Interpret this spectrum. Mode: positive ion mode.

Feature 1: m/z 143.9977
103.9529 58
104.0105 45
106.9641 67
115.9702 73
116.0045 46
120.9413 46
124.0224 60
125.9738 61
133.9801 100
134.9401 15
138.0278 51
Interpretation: Likely inorganic or metal-containing ion. Confidence 0.65. RT 13.9 min.

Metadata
Source: Homo sapiens
Instrument: maXis
Preparation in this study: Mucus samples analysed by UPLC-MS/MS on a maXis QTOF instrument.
Sample metadata: material: sinus mucus
Dataset: CF sinusitis samples
